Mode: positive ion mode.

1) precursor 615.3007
[67.055[25] <C5H7+> | 73.029[17] <C3H5O2+> | 79.055[48] <C6H7+> | 81.034[41] <C5H5O+> | 81.070[41] <C6H9+> | 83.049[44] <C5H7O+> | 87.044[27] <C4H7O2+> | 89.060[83] <C4H9O2+> | 91.054[29] <C7H7+> | 93.070[36] <C7H9+> | 95.049[100] <C6H7O+> | 95.086[45] <C7H11+> | 105.070[24] <C8H9+> | 107.086[26] <C8H11+> | 117.070[25] <C9H9+> | 119.086[26] <C9H11+> | 121.065[17] <C8H9O+> | 121.101[17] <C9H13+> | 129.070[32] <C10H9+> | 131.086[42] | 133.086[35] | 133.101[20] | 143.086[31] <C11H11+> | 145.102[25] <C11H13+> | 155.086[27] <C12H11+> | 157.102[25] <C12H13+> | 169.101[20] <C13H13+> | 171.117[20] <C13H15+> | 171.138[27] <C10H19O2+> | 181.102[22] <C14H13+> | 197.133[45] <C15H17+> | 213.164[24] <C16H21+> | 237.164[21] <C18H21+> | 253.217[86] <C16H29O2+> | 254.220[27] | 255.175[73] <C18H23O+>]
ID: Tentative composition C30H47O13+. This ion alone may not settle the call. Estimated probability 0.64. It comes off at 335 s.

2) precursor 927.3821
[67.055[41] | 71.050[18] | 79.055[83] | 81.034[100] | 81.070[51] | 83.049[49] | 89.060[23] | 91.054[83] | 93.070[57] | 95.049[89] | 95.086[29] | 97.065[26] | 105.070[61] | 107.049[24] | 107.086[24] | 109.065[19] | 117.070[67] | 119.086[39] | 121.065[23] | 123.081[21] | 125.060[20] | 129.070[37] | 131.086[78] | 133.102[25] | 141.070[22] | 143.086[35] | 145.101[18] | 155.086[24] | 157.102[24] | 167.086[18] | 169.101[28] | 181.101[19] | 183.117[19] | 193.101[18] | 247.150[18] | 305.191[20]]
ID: Low-mass fragments fit 169.101 C13H13+, 167.086 C13H11+, 145.101 C11H13+, 143.086 C11H11+, 141.070 C11H9+, 129.070 C10H9+, 125.060 C7H9O2+, 123.081 C8H11O+, 121.065 C8H9O+, 119.086 C9H11+, 117.070 C9H9+, 109.065 C7H9O+, 107.086 C8H11+, 107.049 C7H7O+, 105.070 C8H9+, 97.065 C6H9O+, 95.086 C7H11+, 95.049 C6H7O+, 93.070 C7H9+, 91.054 C7H7+, 89.060 C4H9O2+, 83.049 C5H7O+, 81.070 C6H9+, 81.034 C5H5O+, 79.055 C6H7+, 67.055 C5H7+. Commonly read as 91.054 (benzyl or tropylium), 89.060 (polyethylene glycol unit), though other structures fit. It comes off at 335 s.

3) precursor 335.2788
[57.070[26] <C4H9+> | 71.086[27] <C5H11+> | 85.101[27] <C6H13+> | 89.060[100] | 107.070[6] <C4H11O3+> | 133.086[31] | 177.113[4] | 195.123[12] <C8H19O5+>]
ID: Tentatively 2-[2-[2-(2-decoxyethoxy)ethoxy]ethoxy]ethanol, CCCCCCCCCCOCCOCCOCCOCCO or a related isomer (C18H38O5, [M+H]+). Likely class: Organooxygen compounds. Estimated probability 0.70. It comes off at 337 s.
Ranked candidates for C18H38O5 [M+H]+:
2-[2-[2-(2-decoxyethoxy)ethoxy]ethoxy]ethanol, CCCCCCCCCCOCCOCCOCCOCCO (0.70)
none of these (0.30)

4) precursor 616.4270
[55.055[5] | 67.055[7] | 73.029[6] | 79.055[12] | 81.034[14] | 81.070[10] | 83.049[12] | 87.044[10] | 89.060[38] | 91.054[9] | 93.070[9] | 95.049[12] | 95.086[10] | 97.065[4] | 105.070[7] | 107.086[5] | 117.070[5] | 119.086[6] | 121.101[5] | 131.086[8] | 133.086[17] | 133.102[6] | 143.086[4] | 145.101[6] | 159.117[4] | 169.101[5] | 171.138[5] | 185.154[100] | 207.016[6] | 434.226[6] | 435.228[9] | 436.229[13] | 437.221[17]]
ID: Low-mass fragments fit 145.101 C11H13+, 121.101 C9H13+, 119.086 C9H11+, 105.070 C8H9+, 95.086 C7H11+, 95.049 C6H7O+, 93.070 C7H9+, 91.054 C7H7+, 89.060 C4H9O2+, 87.044 C4H7O2+, 83.049 C5H7O+, 81.070 C6H9+, 81.034 C5H5O+, 79.055 C6H7+, 73.029 C3H5O2+, 67.055 C5H7+, 55.055 C4H7+. Commonly read as 89.060 (polyethylene glycol unit), though other structures fit. Formula candidates: C29H62NO12+ 0.22. It comes off at 339 s.

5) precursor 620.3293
[55.055[7] <C4H7+> | 57.070[30] <C4H9+> | 67.055[14] <C5H7+> | 71.086[34] <C5H11+> | 73.029[9] <C3H5O2+> | 73.065[11] <C4H9O+> | 79.055[19] <C6H7+> | 81.034[23] <C5H5O+> | 81.070[13] <C6H9+> | 83.049[18] <C5H7O+> | 85.101[39] <C6H13+> | 87.044[13] <C4H7O2+> | 89.060[100] <C4H9O2+> | 91.054[12] <C7H7+> | 93.070[12] <C7H9+> | 95.049[16] <C6H7O+> | 95.086[13] <C7H11+> | 99.044[30] <C5H7O2+> | 105.070[15] <C8H9+> | 107.086[7] <C8H11+> | 117.070[9] <C9H9+> | 119.086[8] <C9H11+> | 131.086[14] | 133.086[34] | 133.101[8] | 143.034[18] <C6H7O4+> | 145.050[10] <C6H9O4+> | 145.101[8] <C11H13+> | 177.114[9] | 179.001[88] <C5H7O5S+> | 199.149[7] <C15H19+> | 206.996[30] <C6H7O6S+> | 225.007[70] <C6H9O7S+> | 229.217[10] <C14H29O2+> | 233.154[8] <C15H21O2+> | 441.220[24]]
ID: Likely formula C26H50O13S ([M+NH4]+, ion C26H54NO13S+). A better scan would help confirm this. Estimated probability 0.83. It comes off at 339 s.

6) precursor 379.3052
[57.070[22] <C4H9+> | 71.086[26] <C5H11+> | 73.065[5] <C4H9O+> | 85.101[27] <C6H13+> | 89.060[100] <C4H9O2+> | 133.086[40] | 177.113[5] | 239.149[6] <C10H23O6+>]
ID: Tentatively 2-[2-[2-[2-(2-decoxyethoxy)ethoxy]ethoxy]ethoxy]ethanol, CCCCCCCCCCOCCOCCOCCOCCOCCO or a related isomer (C20H42O6, [M+H]+). Likely class: Organooxygen compounds. Estimated probability 0.53. It comes off at 340 s.
Ranked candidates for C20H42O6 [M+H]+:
2-[2-[2-[2-(2-decoxyethoxy)ethoxy]ethoxy]ethoxy]ethanol, CCCCCCCCCCOCCOCCOCCOCCOCCO (0.53)
CCCCCCC(C)CCOCCOCCOCCOCCOCCO (0.03)
none of these (0.44)

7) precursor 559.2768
[57.070[28] <C4H9+> | 62.982[14] | 67.055[8] <C5H7+> | 71.086[31] <C5H11+> | 73.029[7] <C3H5O2+> | 73.065[8] <C4H9O+> | 79.054[12] <C6H7+> | 81.070[9] <C6H9+> | 85.101[28] <C6H13+> | 87.044[12] <C4H7O2+> | 89.060[77] <C4H9O2+> | 91.054[7] <C7H7+> | 93.070[9] <C7H9+> | 95.086[10] <C7H11+> | 99.044[30] <C5H7O2+> | 105.070[10] <C8H9+> | 117.070[7] <C9H9+> | 119.086[8] <C9H11+> | 129.070[7] <C10H9+> | 131.086[10] | 133.086[30] | 143.034[8] <C6H7O4+> | 143.086[9] <C11H11+> | 145.102[9] <C11H13+> | 157.101[11] <C12H13+> | 171.117[7] <C13H15+> | 171.138[32] <C10H19O2+> | 179.001[100] <C5H7O5S+> | 198.965[7] | 199.148[20] <C15H19+> | 206.996[24] <C6H7O6S+> | 225.007[43] <C6H9O7S+> | 357.262[14] | 411.272[24] | 515.227[55] | 516.232[7]]
ID: Tentative composition C24H47O12S+. This ion alone may not settle the call. Estimated probability 0.55. It comes off at 335 s.

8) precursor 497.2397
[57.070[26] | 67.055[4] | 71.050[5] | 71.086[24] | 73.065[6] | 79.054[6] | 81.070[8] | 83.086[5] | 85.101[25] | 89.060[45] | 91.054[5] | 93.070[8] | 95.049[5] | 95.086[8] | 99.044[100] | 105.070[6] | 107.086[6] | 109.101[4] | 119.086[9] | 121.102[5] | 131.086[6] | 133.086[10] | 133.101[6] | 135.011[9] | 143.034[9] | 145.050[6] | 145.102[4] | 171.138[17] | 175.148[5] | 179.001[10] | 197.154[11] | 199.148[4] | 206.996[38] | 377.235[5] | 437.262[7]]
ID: Low-mass fragments fit 171.138 C10H19O2+, 145.050 C6H9O4+, 143.034 C6H7O4+, 119.086 C9H11+, 107.086 C8H11+, 105.070 C8H9+, 99.044 C5H7O2+, 95.086 C7H11+, 95.049 C6H7O+, 93.070 C7H9+, 91.054 C7H7+, 89.060 C4H9O2+, 85.101 C6H13+, 83.086 C6H11+, 81.070 C6H9+, 79.054 C6H7+, 73.065 C4H9O+, 71.086 C5H11+, 71.050 C4H7O+. Commonly read as 89.060 (polyethylene glycol unit), though other structures fit. It comes off at 336 s.

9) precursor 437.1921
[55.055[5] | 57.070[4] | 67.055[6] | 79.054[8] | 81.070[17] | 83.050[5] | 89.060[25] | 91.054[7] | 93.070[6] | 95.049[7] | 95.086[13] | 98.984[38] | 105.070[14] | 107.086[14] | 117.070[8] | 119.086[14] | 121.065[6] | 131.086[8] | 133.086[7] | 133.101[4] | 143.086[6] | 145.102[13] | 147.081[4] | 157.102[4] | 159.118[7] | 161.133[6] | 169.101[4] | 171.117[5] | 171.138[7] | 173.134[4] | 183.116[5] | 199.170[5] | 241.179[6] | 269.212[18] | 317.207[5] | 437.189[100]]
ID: Low-mass fragments fit 171.138 C10H19O2+, 171.117 C13H15+, 169.101 C13H13+, 161.133 C12H17+, 145.102 C11H13+, 143.086 C11H11+, 121.065 C8H9O+, 119.086 C9H11+, 117.070 C9H9+, 107.086 C8H11+, 105.070 C8H9+, 95.086 C7H11+, 95.049 C6H7O+, 93.070 C7H9+, 91.054 C7H7+, 89.060 C4H9O2+, 83.050 C5H7O+, 81.070 C6H9+, 79.054 C6H7+. Commonly read as 91.054 (benzyl or tropylium), 89.060 (polyethylene glycol unit), though other structures fit. It comes off at 335 s.

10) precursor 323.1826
[81.070[6] <C6H9+> | 123.117[5] <C9H15+> | 155.032[7] <C5H8NaO4+> | 181.159[4] <C12H21O+> | 203.142[6] <C12H20NaO+> | 263.162[80] <C14H24NaO3+ loss of C2H4O2> | 264.165[5] | 277.141[4] <C14H22NaO4+ loss of C2H6O> | 323.184[100] <C16H28NaO5+ (precursor)>]
ID: Likely formula C16H28O5 ([M+Na]+, ion C16H28NaO5+). Estimated probability 0.75. It comes off at 337 s.

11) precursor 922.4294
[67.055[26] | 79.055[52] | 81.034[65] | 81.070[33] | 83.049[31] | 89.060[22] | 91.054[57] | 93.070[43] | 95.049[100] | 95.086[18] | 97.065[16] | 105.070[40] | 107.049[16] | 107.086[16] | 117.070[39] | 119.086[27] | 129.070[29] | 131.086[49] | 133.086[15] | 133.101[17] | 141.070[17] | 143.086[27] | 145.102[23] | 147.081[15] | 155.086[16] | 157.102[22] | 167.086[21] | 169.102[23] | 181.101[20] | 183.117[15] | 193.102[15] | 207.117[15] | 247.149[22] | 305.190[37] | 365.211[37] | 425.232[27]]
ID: Low-mass fragments fit 169.102 C13H13+, 157.102 C12H13+, 155.086 C12H11+, 145.102 C11H13+, 143.086 C11H11+, 141.070 C11H9+, 129.070 C10H9+, 119.086 C9H11+, 117.070 C9H9+, 107.086 C8H11+, 107.049 C7H7O+, 105.070 C8H9+, 97.065 C6H9O+, 95.086 C7H11+, 95.049 C6H7O+, 93.070 C7H9+, 91.054 C7H7+, 89.060 C4H9O2+, 83.049 C5H7O+, 81.070 C6H9+, 81.034 C5H5O+, 79.055 C6H7+, 67.055 C5H7+. Commonly read as 91.054 (benzyl or tropylium), 89.060 (polyethylene glycol unit), though other structures fit. It comes off at 336 s.

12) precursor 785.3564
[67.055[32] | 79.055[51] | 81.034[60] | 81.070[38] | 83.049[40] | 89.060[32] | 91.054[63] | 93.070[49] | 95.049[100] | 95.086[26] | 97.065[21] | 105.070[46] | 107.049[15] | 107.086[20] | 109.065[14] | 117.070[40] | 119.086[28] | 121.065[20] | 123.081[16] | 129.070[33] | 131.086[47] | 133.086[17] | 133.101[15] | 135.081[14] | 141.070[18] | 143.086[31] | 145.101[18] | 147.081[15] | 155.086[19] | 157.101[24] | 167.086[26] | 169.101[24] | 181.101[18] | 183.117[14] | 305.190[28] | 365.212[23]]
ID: Low-mass fragments fit 169.101 C13H13+, 157.101 C12H13+, 155.086 C12H11+, 145.101 C11H13+, 143.086 C11H11+, 141.070 C11H9+, 135.081 C9H11O+, 129.070 C10H9+, 123.081 C8H11O+, 121.065 C8H9O+, 119.086 C9H11+, 117.070 C9H9+, 109.065 C7H9O+, 107.086 C8H11+, 107.049 C7H7O+, 105.070 C8H9+, 97.065 C6H9O+, 95.086 C7H11+, 95.049 C6H7O+, 93.070 C7H9+, 91.054 C7H7+, 89.060 C4H9O2+, 83.049 C5H7O+, 81.070 C6H9+, 81.034 C5H5O+, 79.055 C6H7+, 67.055 C5H7+. Commonly read as 91.054 (benzyl or tropylium), 89.060 (polyethylene glycol unit), though other structures fit. It comes off at 335 s.

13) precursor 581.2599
[401.288[100] <C20H42NaO6+> | 402.291[11] | 455.298[6] <C23H44NaO7+> | 483.293[74] <C24H44NaO8+ loss of H2O4S> | 484.297[10] | 501.304[9] <C24H46NaO9+ loss of SO3>]
ID: Tentative composition C24H46NaO12S+. Estimated probability 0.74. It comes off at 338 s.

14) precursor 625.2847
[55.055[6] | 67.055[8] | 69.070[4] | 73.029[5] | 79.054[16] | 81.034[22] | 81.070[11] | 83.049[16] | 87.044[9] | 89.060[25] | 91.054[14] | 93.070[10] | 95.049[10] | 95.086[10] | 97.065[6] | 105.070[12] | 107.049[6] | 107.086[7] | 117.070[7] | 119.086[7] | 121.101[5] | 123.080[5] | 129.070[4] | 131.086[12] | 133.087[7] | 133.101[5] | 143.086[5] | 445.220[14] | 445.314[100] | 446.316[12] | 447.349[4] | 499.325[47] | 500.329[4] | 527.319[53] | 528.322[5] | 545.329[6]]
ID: Low-mass fragments fit 119.086 C9H11+, 117.070 C9H9+, 107.086 C8H11+, 107.049 C7H7O+, 105.070 C8H9+, 97.065 C6H9O+, 95.086 C7H11+, 95.049 C6H7O+, 93.070 C7H9+, 91.054 C7H7+, 89.060 C4H9O2+, 87.044 C4H7O2+, 83.049 C5H7O+, 81.070 C6H9+, 81.034 C5H5O+, 79.054 C6H7+, 73.029 C3H5O2+, 67.055 C5H7+. Commonly read as 89.060 (polyethylene glycol unit), though other structures fit. It comes off at 339 s.

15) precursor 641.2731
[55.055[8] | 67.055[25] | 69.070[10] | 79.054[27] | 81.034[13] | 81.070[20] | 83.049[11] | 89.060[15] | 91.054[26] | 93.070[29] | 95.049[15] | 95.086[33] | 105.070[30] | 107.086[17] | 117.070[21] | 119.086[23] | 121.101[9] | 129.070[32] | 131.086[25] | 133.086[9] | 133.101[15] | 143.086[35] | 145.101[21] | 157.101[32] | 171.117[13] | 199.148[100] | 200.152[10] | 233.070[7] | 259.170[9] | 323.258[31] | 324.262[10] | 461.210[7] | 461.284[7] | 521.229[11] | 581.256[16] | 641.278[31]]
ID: Low-mass fragments fit 171.117 C13H15+, 157.101 C12H13+, 145.101 C11H13+, 143.086 C11H11+, 129.070 C10H9+, 121.101 C9H13+, 119.086 C9H11+, 117.070 C9H9+, 107.086 C8H11+, 105.070 C8H9+, 95.086 C7H11+, 95.049 C6H7O+, 93.070 C7H9+, 91.054 C7H7+, 89.060 C4H9O2+, 83.049 C5H7O+, 81.070 C6H9+, 81.034 C5H5O+, 79.054 C6H7+, 69.070 C5H9+, 67.055 C5H7+. Commonly read as 91.054 (benzyl or tropylium), though other structures fit. Formula candidates: C38H41O9+ 0.13. It comes off at 340 s.

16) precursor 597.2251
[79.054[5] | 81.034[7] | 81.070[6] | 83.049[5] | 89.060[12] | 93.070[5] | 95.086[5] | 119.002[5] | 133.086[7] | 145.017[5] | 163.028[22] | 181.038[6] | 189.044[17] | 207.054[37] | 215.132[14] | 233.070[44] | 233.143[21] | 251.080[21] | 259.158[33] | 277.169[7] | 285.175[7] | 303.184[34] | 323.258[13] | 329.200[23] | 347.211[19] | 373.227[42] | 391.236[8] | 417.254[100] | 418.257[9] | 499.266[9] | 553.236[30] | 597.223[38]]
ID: Losses from the precursor: CO2 to 553.236. Low-mass fragments fit 89.060 C4H9O2+, 83.049 C5H7O+, 81.070 C6H9+, 81.034 C5H5O+, 79.054 C6H7+. It comes off at 339 s.

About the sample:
MS platform: Q Exactive
Run type: blank
Method: C18 RP-UHPLC Q Exactive positive
Project: Mass Spectrometric Assessment of Swabs Used for Sample Collection
Repository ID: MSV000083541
